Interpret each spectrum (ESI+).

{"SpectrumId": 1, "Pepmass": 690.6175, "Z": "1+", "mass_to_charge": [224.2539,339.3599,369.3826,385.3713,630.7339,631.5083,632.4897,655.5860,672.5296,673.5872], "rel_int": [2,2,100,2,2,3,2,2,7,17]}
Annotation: Tentative composition C47H80NO2+. This scan alone may not settle the call. Much of the strong signal is not assigned to this ion. Retention 28.4 min.

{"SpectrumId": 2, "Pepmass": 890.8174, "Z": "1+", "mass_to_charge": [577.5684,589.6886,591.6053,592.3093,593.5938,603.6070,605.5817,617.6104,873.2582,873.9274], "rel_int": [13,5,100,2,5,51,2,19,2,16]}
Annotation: Tentative composition C56H108NO6+. Retention 28.4 min.
Peak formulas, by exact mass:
- 591.6053 C40H79O2+
- 603.6070 C41H79O2+

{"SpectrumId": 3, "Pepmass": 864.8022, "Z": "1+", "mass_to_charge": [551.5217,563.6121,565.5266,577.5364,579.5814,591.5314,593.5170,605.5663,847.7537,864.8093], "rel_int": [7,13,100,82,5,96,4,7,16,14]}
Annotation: Ion formula C54H106NO6+; adduct and structure open. This scan alone may not settle the call. Retention 28.4 min.

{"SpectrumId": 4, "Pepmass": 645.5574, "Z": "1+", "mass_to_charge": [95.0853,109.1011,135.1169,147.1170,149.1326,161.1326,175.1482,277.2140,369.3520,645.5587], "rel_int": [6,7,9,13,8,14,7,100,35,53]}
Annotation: A weak lead: CE 16:1, C43H74O2, [M+Na]+. (p = 0.61). Retention 28.5 min.
Peak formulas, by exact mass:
- 95.0853 C7H11+
- 109.1011 C8H13+
- 135.1169 C10H15+
- 147.1170 C11H15+
- 149.1326 C11H17+
- 161.1326 C12H17+
- 175.1482 C13H19+
- 277.2140 C16H30NaO2+
- 369.3520 C27H45+
- 645.5587 C43H74NaO2+ precursor

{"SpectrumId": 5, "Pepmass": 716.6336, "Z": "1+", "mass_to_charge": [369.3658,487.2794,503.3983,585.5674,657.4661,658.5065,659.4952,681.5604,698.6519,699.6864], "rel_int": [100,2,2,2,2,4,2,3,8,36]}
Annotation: Tentative composition C49H82NO2+. Much of the strong signal is not assigned to this ion. Retention 28.5 min.

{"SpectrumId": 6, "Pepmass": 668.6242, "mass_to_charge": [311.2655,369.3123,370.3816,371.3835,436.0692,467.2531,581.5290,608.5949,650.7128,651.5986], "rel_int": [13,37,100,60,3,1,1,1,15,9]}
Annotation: Tentative composition C45H80NO2+. The selected precursor is its M+2 isotope peak. Retention 28.5 min.

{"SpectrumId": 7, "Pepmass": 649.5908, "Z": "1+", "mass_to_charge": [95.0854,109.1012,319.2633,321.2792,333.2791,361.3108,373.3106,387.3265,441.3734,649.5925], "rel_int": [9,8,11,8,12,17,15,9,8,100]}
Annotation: A weak lead: CE 18:2, C45H76O2, [M+H]+. (p = 0.51). Retention 28.6 min.
Peak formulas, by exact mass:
- 95.0854 C7H11+
- 109.1012 C8H13+
- 319.2633 C21H35O2+
- 321.2792 C21H37O2+
- 333.2791 C22H37O2+
- 361.3108 C24H41O2+
- 373.3106 C25H41O2+
- 387.3265 C26H43O2+
- 441.3734 C30H49O2+
- 649.5925 C45H77O2+ precursor

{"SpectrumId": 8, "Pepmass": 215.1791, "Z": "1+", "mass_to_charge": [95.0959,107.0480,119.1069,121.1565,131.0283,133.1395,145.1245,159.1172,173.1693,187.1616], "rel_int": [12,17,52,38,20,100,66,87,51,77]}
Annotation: Neutral losses: C2H2O to 173.1693, C4H8 to 159.1172. Fragments with one fitting formula: 159.1172 C12H15+. No confident formula. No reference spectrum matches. Retention 28.6 min.

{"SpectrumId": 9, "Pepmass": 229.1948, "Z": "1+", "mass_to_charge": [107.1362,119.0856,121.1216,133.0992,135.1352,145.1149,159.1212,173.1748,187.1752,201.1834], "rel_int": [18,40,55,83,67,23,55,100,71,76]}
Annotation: Tentative composition C17H25+. This spectrum alone may not be enough to confirm it. Much of the strong signal is not assigned to this ion. Retention 28.6 min.

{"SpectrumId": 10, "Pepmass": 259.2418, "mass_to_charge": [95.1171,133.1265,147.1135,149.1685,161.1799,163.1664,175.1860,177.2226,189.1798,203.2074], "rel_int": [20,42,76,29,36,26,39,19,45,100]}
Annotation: Ion formula C19H31+; adduct and structure open. This scan alone may not settle the call. Much of the strong signal is not assigned to this ion. Retention 28.6 min.

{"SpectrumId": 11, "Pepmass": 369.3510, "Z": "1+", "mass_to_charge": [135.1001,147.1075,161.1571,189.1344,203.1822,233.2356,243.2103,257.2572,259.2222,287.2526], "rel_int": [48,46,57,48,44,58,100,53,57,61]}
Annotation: Tentative composition C27H45+. Much of the strong signal is not assigned to this ion. Retention 28.7 min.

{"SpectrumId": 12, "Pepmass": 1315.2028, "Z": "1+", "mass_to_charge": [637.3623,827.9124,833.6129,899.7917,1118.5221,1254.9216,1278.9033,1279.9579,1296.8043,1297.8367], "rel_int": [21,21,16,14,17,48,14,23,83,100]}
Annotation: Tentative composition C90H156NO4+. Another ion of the same compound would help confirm this. Retention 28.7 min.

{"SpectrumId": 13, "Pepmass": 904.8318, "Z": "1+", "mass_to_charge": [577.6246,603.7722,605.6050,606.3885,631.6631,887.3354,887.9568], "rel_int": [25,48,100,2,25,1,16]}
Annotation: Tentative composition C57H110NO6+. Retention 28.7 min.

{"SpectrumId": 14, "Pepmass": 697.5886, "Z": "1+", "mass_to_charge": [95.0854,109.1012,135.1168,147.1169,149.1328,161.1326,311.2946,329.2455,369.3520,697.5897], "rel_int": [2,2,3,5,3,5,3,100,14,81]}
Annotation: C47H78NaO2+; most likely C47H78O2 as [M+Na]+. No structure assigned. Class: Steroids and steroid derivatives. (p = 0.95). Retention 28.7 min.
Peak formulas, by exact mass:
- 147.1169 C11H15+
- 161.1326 C12H17+
- 329.2455 C20H34NaO2+
- 369.3520 C27H45+
- 697.5897 C47H78NaO2+ precursor

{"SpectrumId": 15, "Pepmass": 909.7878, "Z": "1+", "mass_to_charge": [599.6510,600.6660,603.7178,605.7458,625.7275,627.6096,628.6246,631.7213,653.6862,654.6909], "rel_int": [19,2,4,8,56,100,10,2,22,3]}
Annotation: C57H106NaO6+; most likely C57H106O6 as [M+Na]+. No structure assigned. Class: Glycerolipids. This scan alone may not settle the call. (p = 0.89). Retention 28.7 min.
Peak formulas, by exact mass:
- 599.6510 C43H83+
- 627.6096 C43H79O2+

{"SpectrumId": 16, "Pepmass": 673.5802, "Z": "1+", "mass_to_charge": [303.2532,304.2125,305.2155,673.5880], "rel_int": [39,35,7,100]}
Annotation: Tentative composition C45H76NaO2+. The selected precursor is its M+2 isotope peak. Retention 28.7 min.

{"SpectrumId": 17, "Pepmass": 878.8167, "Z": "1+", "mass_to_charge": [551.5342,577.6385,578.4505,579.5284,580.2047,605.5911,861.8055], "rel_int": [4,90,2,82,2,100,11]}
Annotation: Tentative composition C55H108NO6+. This scan alone may not settle the call. Retention 28.8 min.

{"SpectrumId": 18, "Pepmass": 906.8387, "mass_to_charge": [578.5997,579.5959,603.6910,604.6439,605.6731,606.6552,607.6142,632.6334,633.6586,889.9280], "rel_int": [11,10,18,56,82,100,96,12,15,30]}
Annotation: Tentative composition C57H110NO6+. The selected precursor is its M+2 isotope peak. Retention 28.8 min.

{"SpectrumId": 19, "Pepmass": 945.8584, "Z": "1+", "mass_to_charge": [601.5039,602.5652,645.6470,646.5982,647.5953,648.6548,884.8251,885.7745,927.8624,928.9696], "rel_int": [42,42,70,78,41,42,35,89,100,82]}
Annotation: Tentative composition C59H113N2O6+. Another ion of the same compound would help confirm this. Retention 28.8 min.

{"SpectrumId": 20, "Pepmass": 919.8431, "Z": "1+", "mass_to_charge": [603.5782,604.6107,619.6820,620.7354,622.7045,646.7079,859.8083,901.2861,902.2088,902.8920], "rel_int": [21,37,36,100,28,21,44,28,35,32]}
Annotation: Tentative composition C57H111N2O6+. Another ion of the same compound would help confirm this. Retention 28.8 min.

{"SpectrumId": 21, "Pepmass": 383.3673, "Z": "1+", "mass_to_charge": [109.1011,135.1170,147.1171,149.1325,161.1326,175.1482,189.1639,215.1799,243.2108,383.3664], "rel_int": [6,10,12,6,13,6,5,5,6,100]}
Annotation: Ion formula C28H47+; adduct and structure open. Class: Steroids and steroid derivatives. (p = 1.00). Retention 28.8 min.
Structure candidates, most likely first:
- Campesterol, CC(C)C(C)CCC(C)C1CCC2C3CC=C4CC(O)CCC4(C)C3CCC12C as [M+H-H2O]+, p=30%
- 6alpha-hydroxycampestanol, CC(C)C(C)CCC(C)C1CCC2C3CC(O)C4CC(O)CCC4(C)C3CCC12C as [M+H-2H2O]+, p=4%
- none of these, p=66%
Peak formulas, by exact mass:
- 109.1011 C8H13+
- 135.1170 C10H15+
- 147.1171 C11H15+
- 149.1325 C11H17+
- 161.1326 C12H17+
- 175.1482 C13H19+
- 189.1639 C14H21+
- 215.1799 C16H23+
- 243.2108 C18H27+
- 383.3664 C28H47+ precursor

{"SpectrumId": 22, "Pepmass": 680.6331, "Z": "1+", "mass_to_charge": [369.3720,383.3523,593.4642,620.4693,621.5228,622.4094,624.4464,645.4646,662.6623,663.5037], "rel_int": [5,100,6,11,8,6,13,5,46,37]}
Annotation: Ion formula C46H82NO2+; adduct and structure open. Another ion of the same compound would help confirm this. Retention 28.9 min.

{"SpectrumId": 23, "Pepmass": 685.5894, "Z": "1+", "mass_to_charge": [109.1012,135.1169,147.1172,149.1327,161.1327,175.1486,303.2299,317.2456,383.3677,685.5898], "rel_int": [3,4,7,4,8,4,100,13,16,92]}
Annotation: [M+Na]+ of C46H78O2; a weak lead is SE 28:1/18:2, CCCCCC=CCC=CCCCCCCCC(=O)OC1CCC2(C)C(=CCC3C2CCC2(C)C(C(C)CCC(C)C(C)C)CCC32)C1 or something close to it. Class: Steroids and steroid derivatives. (p = 0.53). Retention 28.9 min.
Structure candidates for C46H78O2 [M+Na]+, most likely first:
- SE 28:1/18:2, CCCCCC=CCC=CCCCCCCCC(=O)OC1CCC2(C)C(=CCC3C2CCC2(C)C(C(C)CCC(C)C(C)C)CCC32)C1, p=53%
- CCCCCC=CCC=CCCCCCCCC(=O)OC1CCC2(C)C(=CCC3(C)C2CCC2(C)C(C(C)CCCC(C)C)CCC23)C1, p=8%
- CCCCCC=CCC=CCCCCCCCC(=O)OC1CCC2(C)C(=CCC3C2CCC2(C)C(C(C)CCCCC(C)C)CCC32)C1, p=6%
- none of these, p=33%
Peak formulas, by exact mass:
- 135.1169 C10H15+
- 147.1172 C11H15+
- 161.1327 C12H17+
- 175.1486 C13H19+
- 303.2299 C18H32NaO2+
- 317.2456 C19H34NaO2+
- 383.3677 C28H47+
- 685.5898 C46H78NaO2+ precursor

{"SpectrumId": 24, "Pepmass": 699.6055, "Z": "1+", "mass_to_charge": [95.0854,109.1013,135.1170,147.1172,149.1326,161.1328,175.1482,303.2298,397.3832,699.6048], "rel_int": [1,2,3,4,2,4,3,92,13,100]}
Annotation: Likely SE 29:1/18:2, CCCCCC=CCC=CCCCCCCCC(=O)OC1CCC2(C)C(=CCC3C2CCC2(C)C(C(C)CCC(CC)C(C)C)CCC32)C1 or a close isomer (C47H80O2, [M+Na]+). Class: Steroids and steroid derivatives. (p = 0.79). Retention 29.1 min.
Structure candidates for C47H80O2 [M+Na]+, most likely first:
- SE 29:1/18:2, CCCCCC=CCC=CCCCCCCCC(=O)OC1CCC2(C)C(=CCC3C2CCC2(C)C(C(C)CCC(CC)C(C)C)CCC32)C1, p=79%
- none of these, p=21%
Peak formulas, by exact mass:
- 147.1172 C11H15+
- 161.1328 C12H17+
- 303.2298 C18H32NaO2+
- 397.3832 C29H49+
- 699.6048 C47H80NaO2+ precursor

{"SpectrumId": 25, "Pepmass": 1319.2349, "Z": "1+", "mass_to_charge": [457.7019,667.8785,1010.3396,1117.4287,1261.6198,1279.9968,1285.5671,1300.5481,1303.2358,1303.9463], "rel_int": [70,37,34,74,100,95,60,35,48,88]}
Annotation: Ion formula C90H160NO4+; adduct and structure open. Another ion of the same compound would help confirm this. Much of the strong signal is not assigned to this ion. Retention 29.3 min.

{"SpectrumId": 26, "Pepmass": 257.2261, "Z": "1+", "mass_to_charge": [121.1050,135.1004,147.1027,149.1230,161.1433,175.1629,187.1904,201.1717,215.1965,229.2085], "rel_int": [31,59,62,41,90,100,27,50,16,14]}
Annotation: Ion formula C19H29+; adduct and structure open. This scan alone may not settle the call. Much of the strong signal is not assigned to this ion. Retention 29.3 min.

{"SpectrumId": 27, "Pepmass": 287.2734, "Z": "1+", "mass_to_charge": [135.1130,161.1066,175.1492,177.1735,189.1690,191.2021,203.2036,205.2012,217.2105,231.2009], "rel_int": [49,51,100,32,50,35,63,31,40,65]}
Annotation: Ion formula C21H35+; adduct and structure open. This scan alone may not settle the call. Much of the strong signal is not assigned to this ion. Retention 29.4 min.

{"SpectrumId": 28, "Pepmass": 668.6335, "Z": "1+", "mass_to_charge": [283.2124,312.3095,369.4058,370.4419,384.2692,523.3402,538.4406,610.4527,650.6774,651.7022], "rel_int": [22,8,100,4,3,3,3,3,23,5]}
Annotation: Tentative composition C45H82NO2+. This scan alone may not settle the call. Retention 29.4 min.

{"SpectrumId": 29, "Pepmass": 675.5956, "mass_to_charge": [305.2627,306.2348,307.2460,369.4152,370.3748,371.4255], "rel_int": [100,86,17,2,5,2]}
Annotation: Ion formula C45H78NaO2+; adduct and structure open. The selected precursor is its M+2 isotope peak. Retention 29.4 min.

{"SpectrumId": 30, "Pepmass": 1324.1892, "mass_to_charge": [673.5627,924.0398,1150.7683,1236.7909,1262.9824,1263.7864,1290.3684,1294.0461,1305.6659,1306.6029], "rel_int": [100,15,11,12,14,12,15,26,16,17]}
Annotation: Tentative composition C90H156NaO4+. Another ion of the same compound would help confirm this. Much of the strong signal is not assigned to this ion. Retention 29.4 min.

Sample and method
Organism: Homo sapiens
Mass spectrometer: LTQ Velos ETD
Sample: method: LC-MS/MS lipidomics positive mode; clinical group: undiagnosed disease network participant (proband or relative); material: blood plasma
Dataset: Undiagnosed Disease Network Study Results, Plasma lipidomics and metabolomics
